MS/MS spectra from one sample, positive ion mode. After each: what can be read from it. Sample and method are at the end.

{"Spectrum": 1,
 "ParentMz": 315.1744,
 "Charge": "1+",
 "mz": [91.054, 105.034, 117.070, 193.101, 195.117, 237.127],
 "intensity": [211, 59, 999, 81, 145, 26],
 "ann": ["C7H7+", "C7H5O+", "C9H9+", "C15H13+", "C15H15+", ""]}
ID: Tentative composition C23H23O+. RT = 18.9 min

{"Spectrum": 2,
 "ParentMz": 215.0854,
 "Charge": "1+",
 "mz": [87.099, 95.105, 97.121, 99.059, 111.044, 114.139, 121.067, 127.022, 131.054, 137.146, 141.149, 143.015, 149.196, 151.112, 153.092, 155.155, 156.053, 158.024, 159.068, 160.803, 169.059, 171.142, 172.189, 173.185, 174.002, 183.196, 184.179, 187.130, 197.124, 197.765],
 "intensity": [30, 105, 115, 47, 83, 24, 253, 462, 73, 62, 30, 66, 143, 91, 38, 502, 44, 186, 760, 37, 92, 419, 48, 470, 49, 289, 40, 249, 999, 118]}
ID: Fragments with one fitting formula: 151.112 C10H15O+. RT = 18.9 min

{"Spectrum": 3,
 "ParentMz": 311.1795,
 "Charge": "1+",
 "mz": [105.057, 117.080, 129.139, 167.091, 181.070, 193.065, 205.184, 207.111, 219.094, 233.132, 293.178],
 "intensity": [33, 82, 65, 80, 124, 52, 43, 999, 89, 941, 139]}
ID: Neutral losses: C6H6 to 233.132. Fragments with one fitting formula: 129.139 C7H17N2+. RT = 19.1 min

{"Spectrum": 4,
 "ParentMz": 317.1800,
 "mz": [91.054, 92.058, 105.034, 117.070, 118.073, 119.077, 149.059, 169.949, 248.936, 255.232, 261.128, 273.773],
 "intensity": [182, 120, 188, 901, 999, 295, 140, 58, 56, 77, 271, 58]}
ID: Fragments with one fitting formula: 117.070 C9H9+, 91.054 C7H7+. Often a marker: 91.054 (benzyl or tropylium); isomers are possible. RT = 19.1 min

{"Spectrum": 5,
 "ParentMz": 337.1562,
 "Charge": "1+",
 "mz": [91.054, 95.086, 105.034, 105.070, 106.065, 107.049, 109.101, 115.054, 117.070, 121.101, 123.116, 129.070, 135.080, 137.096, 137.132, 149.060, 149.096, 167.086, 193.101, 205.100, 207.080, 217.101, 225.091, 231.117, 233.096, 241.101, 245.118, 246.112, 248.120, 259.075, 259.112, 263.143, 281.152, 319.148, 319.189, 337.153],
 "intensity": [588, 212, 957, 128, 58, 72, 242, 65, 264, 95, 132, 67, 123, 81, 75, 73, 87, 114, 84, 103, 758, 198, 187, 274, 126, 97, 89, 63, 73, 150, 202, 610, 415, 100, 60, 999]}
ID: Formula candidates: C20H21N2O3+, score 0.24. Fragments with one fitting formula: 137.132 C10H17+, 129.070 C10H9+, 123.116 C9H15+, 121.101 C9H13+, 117.070 C9H9+, 115.054 C9H7+, 109.101 C8H13+, 106.065 C7H8N+, 105.070 C8H9+, 95.086 C7H11+, 91.054 C7H7+. Often a marker: 91.054 (benzyl or tropylium); isomers are possible. RT = 19.1 min

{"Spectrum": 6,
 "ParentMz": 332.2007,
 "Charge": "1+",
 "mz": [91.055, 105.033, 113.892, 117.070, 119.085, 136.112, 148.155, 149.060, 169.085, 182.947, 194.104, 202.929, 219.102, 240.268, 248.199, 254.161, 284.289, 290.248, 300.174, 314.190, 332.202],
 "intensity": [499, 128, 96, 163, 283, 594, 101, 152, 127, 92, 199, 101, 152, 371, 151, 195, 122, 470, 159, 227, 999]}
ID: Likely formula C23H25NO ([M+H]+, ion C23H26NO+). RT = 19.2 min

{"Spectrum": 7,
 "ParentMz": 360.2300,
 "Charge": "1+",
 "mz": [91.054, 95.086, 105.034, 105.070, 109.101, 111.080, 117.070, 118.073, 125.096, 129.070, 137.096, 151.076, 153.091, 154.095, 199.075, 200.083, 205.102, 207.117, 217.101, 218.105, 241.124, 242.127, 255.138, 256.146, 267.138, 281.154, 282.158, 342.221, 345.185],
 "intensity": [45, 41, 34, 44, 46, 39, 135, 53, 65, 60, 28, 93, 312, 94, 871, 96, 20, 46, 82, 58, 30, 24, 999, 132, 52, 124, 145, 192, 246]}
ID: Formula candidates: C18H35NO4P+, score 0.19. Neutral losses: H2O to 342.221. Fragments with one fitting formula: 129.070 C10H9+, 125.096 C8H13O+, 117.070 C9H9+. RT = 19.3 min

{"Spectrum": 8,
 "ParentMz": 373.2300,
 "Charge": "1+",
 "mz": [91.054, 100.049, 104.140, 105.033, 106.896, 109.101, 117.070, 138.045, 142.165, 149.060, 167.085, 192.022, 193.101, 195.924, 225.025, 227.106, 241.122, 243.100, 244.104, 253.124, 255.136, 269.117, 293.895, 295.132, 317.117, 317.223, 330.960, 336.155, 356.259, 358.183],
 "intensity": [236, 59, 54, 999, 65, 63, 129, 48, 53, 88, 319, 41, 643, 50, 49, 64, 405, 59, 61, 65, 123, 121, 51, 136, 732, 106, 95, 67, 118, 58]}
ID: Fragments with one fitting formula: 117.070 C9H9+, 109.101 C8H13+, 91.054 C7H7+. Often a marker: 91.054 (benzyl or tropylium); isomers are possible. RT = 19.3 min

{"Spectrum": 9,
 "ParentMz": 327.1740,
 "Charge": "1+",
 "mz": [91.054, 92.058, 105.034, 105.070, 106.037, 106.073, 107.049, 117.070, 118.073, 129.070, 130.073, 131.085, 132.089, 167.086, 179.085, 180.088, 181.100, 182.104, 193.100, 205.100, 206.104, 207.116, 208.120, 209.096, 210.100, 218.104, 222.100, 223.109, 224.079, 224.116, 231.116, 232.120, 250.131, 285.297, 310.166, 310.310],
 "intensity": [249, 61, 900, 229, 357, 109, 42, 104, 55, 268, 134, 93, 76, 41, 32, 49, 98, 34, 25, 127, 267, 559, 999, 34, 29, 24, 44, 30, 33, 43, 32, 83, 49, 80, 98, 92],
 "ann": ["C7H7+", "", "C7H5O+", "C8H9+", "", "", "C7H7O+", "C9H9+", "", "C10H9+", "", "C10H11+", "", "C13H11+", "", "", "C14H13+", "", "", "C16H13+", "", "C16H15+", "", "", "", "", "", "", "", "", "", "", "", "", "", ""]}
ID: Likely formula C24H22O ([M+H]+, ion C24H23O+). This scan alone may not settle the call. RT = 19.4 min

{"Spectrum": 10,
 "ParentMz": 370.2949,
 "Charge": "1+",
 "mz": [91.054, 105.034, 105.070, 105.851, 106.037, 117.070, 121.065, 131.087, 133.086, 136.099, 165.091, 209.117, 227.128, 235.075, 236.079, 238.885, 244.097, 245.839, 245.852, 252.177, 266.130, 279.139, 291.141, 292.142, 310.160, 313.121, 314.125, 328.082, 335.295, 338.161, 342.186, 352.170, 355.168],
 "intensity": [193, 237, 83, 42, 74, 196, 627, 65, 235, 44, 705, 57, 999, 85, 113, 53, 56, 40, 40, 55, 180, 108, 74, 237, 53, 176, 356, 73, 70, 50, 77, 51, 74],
 "ann": ["C7H7+", "C7H5O+", "C8H9+", "", "", "C9H9+", "C8H9O+", "", "", "", "C10H13O2+", "", "C12H19O4+", "", "", "", "", "", "", "", "", "", "", "", "", "", "", "", "", "", "", "", ""]}
ID: Likely formula C21H36O4 ([M+NH4]+, ion C21H40NO4+). RT = 19.5 min

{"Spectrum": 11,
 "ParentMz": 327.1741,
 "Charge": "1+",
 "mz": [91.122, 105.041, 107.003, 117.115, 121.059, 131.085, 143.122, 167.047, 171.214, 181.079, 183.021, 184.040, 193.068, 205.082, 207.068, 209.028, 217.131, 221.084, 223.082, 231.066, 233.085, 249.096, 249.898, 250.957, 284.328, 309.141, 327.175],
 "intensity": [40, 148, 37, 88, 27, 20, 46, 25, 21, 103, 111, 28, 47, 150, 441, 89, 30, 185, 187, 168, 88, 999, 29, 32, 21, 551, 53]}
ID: Composition C24H23O+; not identified further. This scan alone may not settle the call. Much of the strong signal is not assigned to this ion. RT = 19.7 min

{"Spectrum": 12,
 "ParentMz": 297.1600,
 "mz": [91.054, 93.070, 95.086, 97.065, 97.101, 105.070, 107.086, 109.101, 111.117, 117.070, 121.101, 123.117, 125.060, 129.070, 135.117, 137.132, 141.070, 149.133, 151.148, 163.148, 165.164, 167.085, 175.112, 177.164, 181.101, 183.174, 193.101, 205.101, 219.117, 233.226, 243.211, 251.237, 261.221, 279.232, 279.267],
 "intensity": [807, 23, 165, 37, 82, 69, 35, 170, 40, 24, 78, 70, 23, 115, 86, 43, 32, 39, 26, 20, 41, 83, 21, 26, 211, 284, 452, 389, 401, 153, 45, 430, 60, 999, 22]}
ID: Fragments with one fitting formula: 135.117 C10H15+, 129.070 C10H9+, 123.117 C9H15+, 121.101 C9H13+, 109.101 C8H13+, 105.070 C8H9+, 97.101 C7H13+, 95.086 C7H11+, 91.054 C7H7+. Often a marker: 91.054 (benzyl or tropylium); isomers are possible. RT = 19.7 min

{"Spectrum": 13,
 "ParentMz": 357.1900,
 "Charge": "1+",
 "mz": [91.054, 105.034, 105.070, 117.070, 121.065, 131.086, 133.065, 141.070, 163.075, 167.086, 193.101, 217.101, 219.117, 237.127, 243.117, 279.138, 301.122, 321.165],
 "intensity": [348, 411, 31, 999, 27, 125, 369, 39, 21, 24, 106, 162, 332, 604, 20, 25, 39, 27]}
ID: Formula candidates: C18H29O7+, score 0.41. Fragments with one fitting formula: 131.086 C10H11+, 117.070 C9H9+, 91.054 C7H7+. Often a marker: 91.054 (benzyl or tropylium); isomers are possible. RT = 19.8 min

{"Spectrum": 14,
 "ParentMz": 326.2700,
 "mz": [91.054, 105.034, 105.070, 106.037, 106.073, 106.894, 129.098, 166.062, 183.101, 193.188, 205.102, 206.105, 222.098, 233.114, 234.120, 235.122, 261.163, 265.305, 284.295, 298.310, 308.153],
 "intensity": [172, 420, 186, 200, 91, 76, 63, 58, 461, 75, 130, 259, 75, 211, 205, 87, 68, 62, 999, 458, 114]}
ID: Fragments with one fitting formula: 105.070 C8H9+, 91.054 C7H7+. Often a marker: 91.054 (benzyl or tropylium); isomers are possible. RT = 19.8 min

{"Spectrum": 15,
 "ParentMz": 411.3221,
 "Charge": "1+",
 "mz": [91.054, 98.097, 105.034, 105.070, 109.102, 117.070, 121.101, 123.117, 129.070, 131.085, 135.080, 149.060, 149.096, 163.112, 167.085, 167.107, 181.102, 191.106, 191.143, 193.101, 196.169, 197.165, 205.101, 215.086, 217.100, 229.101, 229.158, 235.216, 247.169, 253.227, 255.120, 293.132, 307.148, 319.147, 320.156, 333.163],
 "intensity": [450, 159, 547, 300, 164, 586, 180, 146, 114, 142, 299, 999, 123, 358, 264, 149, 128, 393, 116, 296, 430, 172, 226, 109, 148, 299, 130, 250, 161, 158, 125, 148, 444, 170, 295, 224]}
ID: Fragments with one fitting formula: 163.112 C11H15O+, 131.085 C10H11+, 129.070 C10H9+, 123.117 C9H15+, 121.101 C9H13+, 117.070 C9H9+, 109.102 C8H13+, 105.070 C8H9+, 98.097 C6H12N+, 91.054 C7H7+. Often a marker: 91.054 (benzyl or tropylium); isomers are possible. RT = 19.8 min

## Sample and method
Sample origin: Homo sapiens
Acquired on: LTQ Orbitrap Velos
Study design: Lipidomics of primary human airway epithelial cells infected with recombinant icMERS-CoV or mock-treated, sampled over a 0 to 48 h time course. The design compares infected with time-matched mock cells to define the host lipid response.
Preparation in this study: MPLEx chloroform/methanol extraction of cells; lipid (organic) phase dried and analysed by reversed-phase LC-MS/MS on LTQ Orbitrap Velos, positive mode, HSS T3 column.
Extract: MPLEx chloroform/methanol, lipid phase
Method: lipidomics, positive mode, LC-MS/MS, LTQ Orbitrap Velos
Time: 12 h
Material: primary human airway epithelial cells
Treatment: icMERS-CoV infection
Study: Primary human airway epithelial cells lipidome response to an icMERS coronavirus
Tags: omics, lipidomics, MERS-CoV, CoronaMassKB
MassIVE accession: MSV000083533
